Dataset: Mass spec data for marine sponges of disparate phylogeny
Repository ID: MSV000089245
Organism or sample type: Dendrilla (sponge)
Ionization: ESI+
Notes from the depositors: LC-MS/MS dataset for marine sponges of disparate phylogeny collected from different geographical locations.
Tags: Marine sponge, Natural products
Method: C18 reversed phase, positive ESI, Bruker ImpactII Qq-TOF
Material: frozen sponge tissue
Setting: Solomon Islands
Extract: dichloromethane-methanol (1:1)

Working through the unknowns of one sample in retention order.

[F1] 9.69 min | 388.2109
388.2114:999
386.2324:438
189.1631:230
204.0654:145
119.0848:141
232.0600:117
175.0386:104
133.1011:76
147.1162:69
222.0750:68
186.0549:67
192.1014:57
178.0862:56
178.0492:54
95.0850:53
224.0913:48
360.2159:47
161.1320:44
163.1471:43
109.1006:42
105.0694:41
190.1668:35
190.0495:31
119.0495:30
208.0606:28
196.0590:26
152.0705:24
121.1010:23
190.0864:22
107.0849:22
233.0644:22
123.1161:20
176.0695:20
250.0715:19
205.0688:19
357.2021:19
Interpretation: Mass differences fit CO to 360.2159. Fragments with one fitting formula: 163.1471 C12H19+, 161.1320 C12H17+, 152.0705 C8H10NO2+, 147.1162 C11H15+, 133.1011 C10H13+, 121.1010 C9H13+, 119.0848 C9H11+, 109.1006 C8H13+, 105.0694 C8H9+, 95.0850 C7H11+. No confident formula. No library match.

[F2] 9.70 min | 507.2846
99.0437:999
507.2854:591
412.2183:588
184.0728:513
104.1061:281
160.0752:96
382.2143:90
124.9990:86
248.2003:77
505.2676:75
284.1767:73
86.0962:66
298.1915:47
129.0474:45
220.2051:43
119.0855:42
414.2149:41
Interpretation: Fragments with one fitting formula: 104.1061 C5H14NO+, 99.0437 C5H7O2+, 86.0962 C5H12N+. Commonly read as 104.1061 (choline), though other structures fit. No confident formula. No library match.

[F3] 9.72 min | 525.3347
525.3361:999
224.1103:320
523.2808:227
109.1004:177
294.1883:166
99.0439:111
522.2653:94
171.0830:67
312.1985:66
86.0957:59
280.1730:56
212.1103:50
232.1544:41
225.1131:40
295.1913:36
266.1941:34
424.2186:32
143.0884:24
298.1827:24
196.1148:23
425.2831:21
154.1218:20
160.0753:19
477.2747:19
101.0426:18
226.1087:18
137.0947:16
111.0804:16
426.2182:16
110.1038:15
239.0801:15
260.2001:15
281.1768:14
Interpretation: Fragments with one fitting formula: 109.1004 C8H13+, 99.0439 C5H7O2+, 86.0957 C5H12N+. Commonly read as 86.0957 (leucine or isoleucine immonium), though other structures fit. No confident formula. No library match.

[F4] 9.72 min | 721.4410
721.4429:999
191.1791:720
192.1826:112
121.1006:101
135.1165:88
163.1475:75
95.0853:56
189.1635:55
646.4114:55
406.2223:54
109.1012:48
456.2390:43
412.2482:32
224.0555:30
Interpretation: Fragments with one fitting formula: 163.1475 C12H19+, 135.1165 C10H15+, 121.1006 C9H13+, 109.1012 C8H13+, 95.0853 C7H11+. Formula candidates: C42H61N2O8+, score 0.18. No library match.

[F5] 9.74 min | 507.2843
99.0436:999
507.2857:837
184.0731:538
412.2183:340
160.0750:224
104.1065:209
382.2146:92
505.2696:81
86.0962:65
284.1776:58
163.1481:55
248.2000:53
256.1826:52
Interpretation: Fragments with one fitting formula: 163.1481 C12H19+, 104.1065 C5H14NO+, 86.0962 C5H12N+. Commonly read as 104.1065 (choline), though other structures fit. No confident formula. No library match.

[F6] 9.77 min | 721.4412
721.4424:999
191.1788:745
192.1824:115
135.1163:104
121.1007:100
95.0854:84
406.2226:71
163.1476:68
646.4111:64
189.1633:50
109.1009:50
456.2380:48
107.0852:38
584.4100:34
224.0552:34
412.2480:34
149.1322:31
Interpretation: Fragments with one fitting formula: 163.1476 C12H19+, 135.1163 C10H15+, 121.1007 C9H13+, 109.1009 C8H13+, 107.0852 C8H11+, 95.0854 C7H11+. Formula candidates: C42H61N2O8+, score 0.20. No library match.

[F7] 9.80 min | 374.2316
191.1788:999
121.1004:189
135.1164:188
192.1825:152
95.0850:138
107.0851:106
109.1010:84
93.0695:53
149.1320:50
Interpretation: Ion formula probably C22H32NO4+.
Annotated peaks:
- m/z 93.0695 C7H9+
- m/z 95.0850 C7H11+
- m/z 107.0851 C8H11+
- m/z 109.1010 C8H13+
- m/z 121.1004 C9H13+
- m/z 135.1164 C10H15+
- m/z 149.1320 C11H17+
- m/z 191.1788 C14H23+

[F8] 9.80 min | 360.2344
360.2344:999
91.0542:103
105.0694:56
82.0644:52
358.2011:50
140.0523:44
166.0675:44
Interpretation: Ion formula probably C22H34NOS+.
Chance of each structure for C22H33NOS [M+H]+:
- Curacin D, C=CCC(CCC=CC=CCCC=CC1CSC(C2CC2C)=N1)OC (0.46)
- not listed (0.54)
Annotated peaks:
- m/z 82.0644 C5H8N+
- m/z 91.0542 C7H7+
- m/z 105.0694 C8H9+
- m/z 140.0523 C7H10NS+
- m/z 166.0675 C9H12NS+
- m/z 360.2344 C22H34NOS+ (precursor)

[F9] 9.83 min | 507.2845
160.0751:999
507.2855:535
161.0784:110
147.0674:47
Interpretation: Ion formula probably C30H39N2O5+.
Annotated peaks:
- m/z 160.0751 C10H10NO+
- m/z 507.2855 C30H39N2O5+ (precursor)

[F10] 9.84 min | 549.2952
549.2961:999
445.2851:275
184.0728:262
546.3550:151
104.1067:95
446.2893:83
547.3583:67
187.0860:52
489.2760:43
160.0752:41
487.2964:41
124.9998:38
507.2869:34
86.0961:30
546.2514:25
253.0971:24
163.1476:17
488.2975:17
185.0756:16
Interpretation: Fragments with one fitting formula: 163.1476 C12H19+, 104.1067 C5H14NO+, 86.0961 C5H12N+. Commonly read as 104.1067 (choline), though other structures fit. No confident formula. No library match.

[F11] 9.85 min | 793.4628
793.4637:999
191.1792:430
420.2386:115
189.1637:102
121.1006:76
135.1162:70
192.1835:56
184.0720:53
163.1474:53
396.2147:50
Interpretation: Fragments with one fitting formula: 163.1474 C12H19+, 135.1162 C10H15+, 121.1006 C9H13+. No confident formula. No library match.

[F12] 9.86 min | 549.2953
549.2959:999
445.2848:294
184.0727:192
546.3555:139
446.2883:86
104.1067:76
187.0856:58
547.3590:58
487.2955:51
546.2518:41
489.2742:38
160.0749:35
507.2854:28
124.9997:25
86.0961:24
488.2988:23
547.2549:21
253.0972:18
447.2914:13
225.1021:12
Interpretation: Mass differences fit C2H4O2 to 489.2742. Fragments with one fitting formula: 104.1067 C5H14NO+, 86.0961 C5H12N+. Commonly read as 104.1067 (choline), though other structures fit. No confident formula. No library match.

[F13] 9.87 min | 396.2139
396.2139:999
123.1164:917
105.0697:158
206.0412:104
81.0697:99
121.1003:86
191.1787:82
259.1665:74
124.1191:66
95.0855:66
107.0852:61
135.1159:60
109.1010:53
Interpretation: Ion formula probably C22H31NNaO4+.
Annotated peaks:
- m/z 81.0697 C6H9+
- m/z 95.0855 C7H11+
- m/z 105.0697 C8H9+
- m/z 107.0852 C8H11+
- m/z 109.1010 C8H13+
- m/z 121.1003 C9H13+
- m/z 123.1164 C9H15+
- m/z 135.1159 C10H15+
- m/z 191.1787 C14H23+
- m/z 206.0412 C8H9NNaO4+
- m/z 259.1665 C15H24NaO2+
- m/z 396.2139 C22H31NNaO4+ (precursor)

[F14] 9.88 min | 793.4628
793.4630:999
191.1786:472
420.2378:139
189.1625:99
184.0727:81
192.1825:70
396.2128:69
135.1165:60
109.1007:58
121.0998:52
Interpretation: Fragments with one fitting formula: 135.1165 C10H15+, 109.1007 C8H13+. No confident formula. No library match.

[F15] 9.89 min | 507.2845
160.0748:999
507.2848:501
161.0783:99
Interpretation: Ion formula probably C30H39N2O5+.
Annotated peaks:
- m/z 160.0748 C10H10NO+
- m/z 507.2848 C30H39N2O5+ (precursor)

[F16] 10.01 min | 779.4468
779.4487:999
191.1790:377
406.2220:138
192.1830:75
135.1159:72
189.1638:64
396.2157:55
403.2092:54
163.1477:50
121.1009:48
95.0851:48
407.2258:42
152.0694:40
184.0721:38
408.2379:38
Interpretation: Fragments with one fitting formula: 163.1477 C12H19+, 135.1159 C10H15+, 121.1009 C9H13+, 95.0851 C7H11+. No confident formula. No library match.
